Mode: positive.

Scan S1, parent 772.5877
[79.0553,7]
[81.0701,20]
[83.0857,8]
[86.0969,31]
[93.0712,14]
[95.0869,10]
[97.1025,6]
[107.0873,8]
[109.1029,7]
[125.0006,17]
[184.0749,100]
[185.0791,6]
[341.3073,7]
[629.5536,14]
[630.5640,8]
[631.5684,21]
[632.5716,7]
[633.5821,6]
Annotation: Ion formula probably C43H83NO8P+. Likely class: Glycerophospholipids. This scan alone may not settle the call. Eluted at 443 s.
Peak formulas, by exact mass: 633.5821 C41H77O4+ | 631.5684 C41H75O4+ | 629.5536 C41H73O4+ | 341.3073 C21H41O3+ | 109.1029 C8H13+ | 107.0873 C8H11+ | 97.1025 C7H13+ | 95.0869 C7H11+ | 93.0712 C7H9+ | 86.0969 C5H12N+ | 83.0857 C6H11+ | 81.0701 C6H9+ | 79.0553 C6H7+

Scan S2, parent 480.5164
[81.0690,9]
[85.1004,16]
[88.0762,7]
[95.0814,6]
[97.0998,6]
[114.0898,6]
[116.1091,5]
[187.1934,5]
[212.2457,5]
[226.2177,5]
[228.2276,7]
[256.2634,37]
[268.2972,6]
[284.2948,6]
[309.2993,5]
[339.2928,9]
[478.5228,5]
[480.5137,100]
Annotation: Ion formula probably C32H66NO+. This scan alone may not settle the call. Eluted at 449 s.
Candidates for C32H65NO [M+H]+, with the chance of each: N-hexadecylhexadecanamide, CCCCCCCCCCCCCCCCNC(=O)CCCCCCCCCCCCCCC, p=0.15 | N-octadecyltetradecanamide, CCCCCCCCCCCCCCCCCCNC(=O)CCCCCCCCCCCCC, p=0.11 | not listed, p=0.74
Peak formulas, by exact mass: 480.5137 C32H66NO+ (precursor) | 284.2948 C18H38NO+ | 256.2634 C16H34NO+ | 226.2177 C14H28NO+ | 88.0762 C4H10NO+ | 85.1004 C6H13+ | 81.0690 C6H9+

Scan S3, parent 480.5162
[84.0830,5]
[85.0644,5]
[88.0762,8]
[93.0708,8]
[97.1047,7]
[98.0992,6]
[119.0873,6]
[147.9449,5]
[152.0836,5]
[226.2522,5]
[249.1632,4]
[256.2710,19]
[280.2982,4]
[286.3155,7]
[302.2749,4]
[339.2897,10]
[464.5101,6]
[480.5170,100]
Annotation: Ion formula probably C32H66NO+. This scan alone may not settle the call. Eluted at 450 s.

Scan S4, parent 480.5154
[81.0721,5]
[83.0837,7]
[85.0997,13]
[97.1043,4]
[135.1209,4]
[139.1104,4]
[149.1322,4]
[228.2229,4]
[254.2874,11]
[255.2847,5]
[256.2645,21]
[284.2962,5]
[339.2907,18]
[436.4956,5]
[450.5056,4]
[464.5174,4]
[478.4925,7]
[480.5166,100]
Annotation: Ion formula probably C32H66NO+. Eluted at 451 s.

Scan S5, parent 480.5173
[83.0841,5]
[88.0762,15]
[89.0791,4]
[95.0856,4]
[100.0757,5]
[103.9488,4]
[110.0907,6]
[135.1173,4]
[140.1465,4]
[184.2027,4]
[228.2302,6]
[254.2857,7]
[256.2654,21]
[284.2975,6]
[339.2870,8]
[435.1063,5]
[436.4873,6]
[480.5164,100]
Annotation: Ion formula probably C32H66NO+. This scan alone may not settle the call. Eluted at 453 s.
Candidates for C32H65NO [M+H]+, with the chance of each: N-hexadecylhexadecanamide, CCCCCCCCCCCCCCCCNC(=O)CCCCCCCCCCCCCCC, p=0.15 | N-octadecyltetradecanamide, CCCCCCCCCCCCCCCCCCNC(=O)CCCCCCCCCCCCC, p=0.11 | not listed, p=0.74
Peak formulas, by exact mass: 480.5164 C32H66NO+ (precursor) | 436.4873 C30H62N+ | 284.2975 C18H38NO+ | 256.2654 C16H34NO+ | 254.2857 C17H36N+ | 135.1173 C10H15+ | 100.0757 C5H10NO+ | 95.0856 C7H11+ | 88.0762 C4H10NO+

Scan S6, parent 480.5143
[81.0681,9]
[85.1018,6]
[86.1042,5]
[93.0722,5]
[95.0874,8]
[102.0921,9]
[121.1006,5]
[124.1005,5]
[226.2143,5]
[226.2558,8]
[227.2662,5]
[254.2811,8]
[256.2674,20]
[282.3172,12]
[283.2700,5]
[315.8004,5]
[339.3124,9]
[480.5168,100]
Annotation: Ion formula probably C32H66NO+. This scan alone may not settle the call. Eluted at 456 s.

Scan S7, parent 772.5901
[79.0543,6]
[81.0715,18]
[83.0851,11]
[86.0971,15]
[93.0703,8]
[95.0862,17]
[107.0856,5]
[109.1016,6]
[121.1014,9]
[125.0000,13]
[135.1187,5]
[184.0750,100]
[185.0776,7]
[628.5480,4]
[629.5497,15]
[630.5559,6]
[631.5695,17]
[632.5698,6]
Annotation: The ion is C43H83NO8P+. Likely class: Glycerophospholipids. This scan alone may not settle the call. Eluted at 456 s.
Peak formulas, by exact mass: 631.5695 C41H75O4+ | 121.1014 C9H13+ | 109.1016 C8H13+ | 107.0856 C8H11+ | 95.0862 C7H11+ | 93.0703 C7H9+ | 86.0971 C5H12N+ | 83.0851 C6H11+ | 81.0715 C6H9+ | 79.0543 C6H7+

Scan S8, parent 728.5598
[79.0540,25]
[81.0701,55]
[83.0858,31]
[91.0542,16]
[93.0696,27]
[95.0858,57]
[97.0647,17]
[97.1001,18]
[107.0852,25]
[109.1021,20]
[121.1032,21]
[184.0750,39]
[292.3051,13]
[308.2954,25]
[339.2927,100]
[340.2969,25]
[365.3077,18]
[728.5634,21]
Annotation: Likely the lipid PE O-36:3 (C41H78NO7P, [M+H]+). Eluted at 460 s.
Peak formulas, by exact mass: 728.5634 C41H79NO7P+ (precursor) | 365.3077 C23H41O3+ | 308.2954 C20H38NO+ | 109.1021 C8H13+ | 107.0852 C8H11+ | 97.1001 C7H13+ | 97.0647 C6H9O+ | 95.0858 C7H11+ | 93.0696 C7H9+ | 91.0542 C7H7+ | 83.0858 C6H11+ | 81.0701 C6H9+ | 79.0540 C6H7+

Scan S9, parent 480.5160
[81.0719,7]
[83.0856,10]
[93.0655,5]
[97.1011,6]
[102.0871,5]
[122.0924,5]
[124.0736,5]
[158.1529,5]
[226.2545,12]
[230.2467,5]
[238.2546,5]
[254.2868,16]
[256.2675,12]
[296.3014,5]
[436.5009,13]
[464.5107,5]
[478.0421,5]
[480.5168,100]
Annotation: Ion formula probably C32H66NO+. This scan alone may not settle the call. Eluted at 460 s.

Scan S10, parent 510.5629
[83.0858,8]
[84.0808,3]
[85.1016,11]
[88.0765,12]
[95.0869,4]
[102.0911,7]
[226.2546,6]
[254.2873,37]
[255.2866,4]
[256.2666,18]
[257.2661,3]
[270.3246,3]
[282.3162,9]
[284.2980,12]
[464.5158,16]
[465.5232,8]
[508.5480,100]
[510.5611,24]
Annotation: The ion is C34H72NO+. Eluted at 460 s.

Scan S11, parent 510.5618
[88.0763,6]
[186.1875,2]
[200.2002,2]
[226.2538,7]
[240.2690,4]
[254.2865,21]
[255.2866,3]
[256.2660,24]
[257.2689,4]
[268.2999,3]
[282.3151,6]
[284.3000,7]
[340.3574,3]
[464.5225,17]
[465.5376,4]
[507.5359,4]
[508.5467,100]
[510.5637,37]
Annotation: The ion is C34H72NO+. Eluted at 462 s.

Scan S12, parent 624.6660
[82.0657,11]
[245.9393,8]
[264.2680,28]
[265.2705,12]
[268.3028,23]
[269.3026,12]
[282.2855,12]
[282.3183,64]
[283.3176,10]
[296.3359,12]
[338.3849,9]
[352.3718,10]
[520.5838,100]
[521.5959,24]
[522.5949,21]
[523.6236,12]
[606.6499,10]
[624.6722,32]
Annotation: Ion formula probably C41H86NO2+. Eluted at 464 s.
Peak formulas, by exact mass: 624.6722 C41H86NO2+ (precursor) | 522.5949 C36H76N+ | 520.5838 C36H74N+ | 282.3183 C19H40N+ | 268.3028 C18H38N+ | 264.2680 C18H34N+ | 82.0657 C5H8N+

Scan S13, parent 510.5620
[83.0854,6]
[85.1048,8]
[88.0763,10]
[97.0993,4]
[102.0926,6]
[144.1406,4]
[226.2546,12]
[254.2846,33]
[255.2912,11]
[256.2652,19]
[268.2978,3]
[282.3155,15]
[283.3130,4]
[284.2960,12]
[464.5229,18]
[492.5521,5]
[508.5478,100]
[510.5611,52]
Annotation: The ion is C34H72NO+. Eluted at 465 s.
Candidates for C34H71NO [M+H]+, with the chance of each: CCCCCCCCCCCCCCCCCC[NH+]([O-])CCCCCCCCCCCCCCCC (in silico), p=0.14 | N-ethyl-N-hexadecylhexadecan-1-amine oxide, CCCCCCCCCCCCCCCC[N+]([O-])(CC)CCCCCCCCCCCCCCCC, p=0.03 | not listed, p=0.83
Peak formulas, by exact mass: 510.5611 C34H72NO+ (precursor) | 492.5521 C34H70N+ | 464.5229 C32H66N+ | 284.2960 C18H38NO+ | 282.3155 C19H40N+ | 256.2652 C16H34NO+ | 254.2846 C17H36N+ | 226.2546 C15H32N+ | 102.0926 C5H12NO+ | 88.0763 C4H10NO+ | 83.0854 C6H11+

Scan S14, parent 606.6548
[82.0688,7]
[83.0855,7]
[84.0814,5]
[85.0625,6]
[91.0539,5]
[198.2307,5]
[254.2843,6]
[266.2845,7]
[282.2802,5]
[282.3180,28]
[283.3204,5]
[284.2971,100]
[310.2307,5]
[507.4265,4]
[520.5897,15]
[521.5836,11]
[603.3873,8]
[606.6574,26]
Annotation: Low-mass fragments fit 84.0814 C5H10N+, 83.0855 C6H11+. Tentative formulas, best first: C41H84NO+ 0.39. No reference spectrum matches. Eluted at 466 s.

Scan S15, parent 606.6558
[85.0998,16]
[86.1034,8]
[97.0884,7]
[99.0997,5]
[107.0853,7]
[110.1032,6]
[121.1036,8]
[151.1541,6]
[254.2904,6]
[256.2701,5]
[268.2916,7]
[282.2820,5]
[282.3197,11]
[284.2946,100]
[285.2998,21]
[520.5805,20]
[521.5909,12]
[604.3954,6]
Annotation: Tentative formulas, best first: C41H84NO+ 0.28. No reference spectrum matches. Eluted at 467 s.

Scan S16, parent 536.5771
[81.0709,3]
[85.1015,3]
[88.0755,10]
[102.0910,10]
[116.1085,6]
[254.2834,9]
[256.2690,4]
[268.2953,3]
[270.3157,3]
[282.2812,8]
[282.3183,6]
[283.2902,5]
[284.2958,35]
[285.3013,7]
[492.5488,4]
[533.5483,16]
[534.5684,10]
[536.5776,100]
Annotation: Tentatively N-octadecyloctadecanamide, CCCCCCCCCCCCCCCCCCNC(=O)CCCCCCCCCCCCCCCCC or a related isomer (C36H73NO, [M+H]+). Likely class: Fatty Acyls. Eluted at 468 s.
Candidates for C36H73NO [M+H]+, with the chance of each: N-octadecyloctadecanamide, CCCCCCCCCCCCCCCCCCNC(=O)CCCCCCCCCCCCCCCCC, p=0.59 | not listed, p=0.41
Peak formulas, by exact mass: 536.5776 C36H74NO+ (precursor) | 492.5488 C34H70N+ | 284.2958 C18H38NO+ | 282.3183 C19H40N+ | 282.2812 C18H36NO+ | 270.3157 C18H40N+ | 254.2834 C17H36N+ | 116.1085 C6H14NO+ | 102.0910 C5H12NO+ | 88.0755 C4H10NO+ | 85.1015 C6H13+ | 81.0709 C6H9+

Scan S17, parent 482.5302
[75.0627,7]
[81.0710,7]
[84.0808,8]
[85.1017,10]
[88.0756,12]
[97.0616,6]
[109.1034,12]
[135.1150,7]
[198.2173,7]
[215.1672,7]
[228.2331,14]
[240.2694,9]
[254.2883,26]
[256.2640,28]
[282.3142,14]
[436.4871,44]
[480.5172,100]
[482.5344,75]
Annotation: Mass differences fit C2H6O to 436.4871. Low-mass fragments fit 88.0756 C4H10NO+, 85.1017 C6H13+, 84.0808 C5H10N+, 81.0710 C6H9+. Tentative formulas, best first: C32H68NO+ 0.44. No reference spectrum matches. Eluted at 469 s.

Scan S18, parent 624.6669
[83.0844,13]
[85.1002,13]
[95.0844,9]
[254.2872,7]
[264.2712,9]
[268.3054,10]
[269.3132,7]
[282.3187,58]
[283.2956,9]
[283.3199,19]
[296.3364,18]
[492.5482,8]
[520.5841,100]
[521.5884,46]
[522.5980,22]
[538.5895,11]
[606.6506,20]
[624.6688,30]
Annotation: Ion formula probably C41H86NO2+. Eluted at 469 s.
Peak formulas, by exact mass: 624.6688 C41H86NO2+ (precursor) | 538.5895 C36H76NO+ | 522.5980 C36H76N+ | 520.5841 C36H74N+ | 492.5482 C34H70N+ | 282.3187 C19H40N+ | 264.2712 C18H34N+ | 254.2872 C17H36N+ | 95.0844 C7H11+ | 85.1002 C6H13+ | 83.0844 C6H11+

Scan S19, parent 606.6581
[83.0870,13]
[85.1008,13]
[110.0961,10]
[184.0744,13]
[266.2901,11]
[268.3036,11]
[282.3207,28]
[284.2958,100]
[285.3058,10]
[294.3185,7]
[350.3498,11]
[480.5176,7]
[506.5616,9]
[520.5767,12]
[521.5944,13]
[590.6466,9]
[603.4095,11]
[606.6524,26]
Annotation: Low-mass fragments fit 85.1008 C6H13+, 83.0870 C6H11+. Tentative formulas, best first: C41H84NO+ 0.30. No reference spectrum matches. Eluted at 472 s.

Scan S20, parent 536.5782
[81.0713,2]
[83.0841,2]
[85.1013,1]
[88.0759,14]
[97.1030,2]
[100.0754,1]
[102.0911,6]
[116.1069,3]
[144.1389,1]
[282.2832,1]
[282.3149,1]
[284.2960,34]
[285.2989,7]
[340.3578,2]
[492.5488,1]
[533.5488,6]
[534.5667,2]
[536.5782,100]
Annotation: Tentatively N-octadecyloctadecanamide, CCCCCCCCCCCCCCCCCCNC(=O)CCCCCCCCCCCCCCCCC or a related isomer (C36H73NO, [M+H]+). Likely class: Fatty Acyls. Eluted at 473 s.
Candidates for C36H73NO [M+H]+, with the chance of each: N-octadecyloctadecanamide, CCCCCCCCCCCCCCCCCCNC(=O)CCCCCCCCCCCCCCCCC, p=0.50 | CCCCCCCCCCCCCCCCCCNC(=O)CCCCCCCCCCCCCCC(C)C (in silico), p=0.03 | not listed, p=0.47
Peak formulas, by exact mass: 536.5782 C36H74NO+ (precursor) | 492.5488 C34H70N+ | 340.3578 C22H46NO+ | 284.2960 C18H38NO+ | 116.1069 C6H14NO+ | 102.0911 C5H12NO+ | 100.0754 C5H10NO+ | 88.0759 C4H10NO+ | 81.0713 C6H9+

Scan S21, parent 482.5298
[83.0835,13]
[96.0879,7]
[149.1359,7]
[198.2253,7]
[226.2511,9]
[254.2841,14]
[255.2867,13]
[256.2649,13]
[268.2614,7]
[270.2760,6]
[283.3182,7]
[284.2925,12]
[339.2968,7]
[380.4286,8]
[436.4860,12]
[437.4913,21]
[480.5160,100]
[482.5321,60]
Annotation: Mass differences fit C2H6O to 436.4860. Tentative formulas, best first: C32H68NO+ 0.26. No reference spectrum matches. Eluted at 475 s.

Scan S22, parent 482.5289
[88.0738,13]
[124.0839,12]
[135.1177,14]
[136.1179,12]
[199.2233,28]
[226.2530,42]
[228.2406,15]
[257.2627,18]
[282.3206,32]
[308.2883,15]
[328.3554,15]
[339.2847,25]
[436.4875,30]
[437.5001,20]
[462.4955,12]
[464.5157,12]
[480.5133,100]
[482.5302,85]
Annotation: Mass differences fit C2H6O to 436.4875. Low-mass fragments fit 135.1177 C10H15+. Formula: undetermined. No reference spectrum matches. Eluted at 476 s.

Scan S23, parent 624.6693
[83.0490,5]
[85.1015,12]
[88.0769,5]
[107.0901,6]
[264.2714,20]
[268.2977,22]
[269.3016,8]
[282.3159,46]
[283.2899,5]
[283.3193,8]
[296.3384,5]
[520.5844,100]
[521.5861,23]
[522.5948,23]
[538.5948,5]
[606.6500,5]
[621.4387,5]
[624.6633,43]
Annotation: Tentative formulas, best first: C41H86NO2+ 0.59. Assuming C41H86NO2+: fragments: 538.5948 C36H76NO+, 522.5948 C36H76N+, 520.5844 C36H74N+, 282.3159 C19H40N+, 264.2714 C18H34N+, 88.0769 C4H10NO+, 85.1015 C6H13+, 83.0490 C5H7O+. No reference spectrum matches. Eluted at 479 s.

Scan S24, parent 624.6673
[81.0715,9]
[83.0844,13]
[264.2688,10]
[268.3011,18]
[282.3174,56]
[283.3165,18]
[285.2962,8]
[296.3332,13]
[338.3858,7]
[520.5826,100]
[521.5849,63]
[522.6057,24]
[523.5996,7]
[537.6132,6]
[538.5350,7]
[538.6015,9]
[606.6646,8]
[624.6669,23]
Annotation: Low-mass fragments fit 83.0844 C6H11+, 81.0715 C6H9+. Formula: undetermined. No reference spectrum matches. Eluted at 479 s.

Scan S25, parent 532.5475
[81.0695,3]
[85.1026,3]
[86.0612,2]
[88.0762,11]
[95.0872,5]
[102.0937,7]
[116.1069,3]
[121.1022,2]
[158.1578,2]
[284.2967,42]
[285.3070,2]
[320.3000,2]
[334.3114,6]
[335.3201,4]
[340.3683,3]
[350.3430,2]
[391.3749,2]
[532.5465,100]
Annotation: Ion formula probably C36H70NO+. Eluted at 480 s.
Candidates for C36H69NO [M+H]+, with the chance of each: N-[(9Z,12Z)-octadeca-9,12-dienyl]octadecanamide, CCCCCC=CCC=CCCCCCCCCNC(=O)CCCCCCCCCCCCCCCCC, p=0.38 | not listed, p=0.62
Peak formulas, by exact mass: 532.5465 C36H70NO+ (precursor) | 350.3430 C23H44NO+ | 334.3114 C22H40NO+ | 284.2967 C18H38NO+ | 121.1022 C9H13+ | 116.1069 C6H14NO+ | 95.0872 C7H11+ | 88.0762 C4H10NO+ | 86.0612 C4H8NO+ | 85.1026 C6H13+ | 81.0695 C6H9+

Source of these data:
Organisms in the study include: Mus musculus, Trypanosoma cruzi
MS platform: maXis
Project: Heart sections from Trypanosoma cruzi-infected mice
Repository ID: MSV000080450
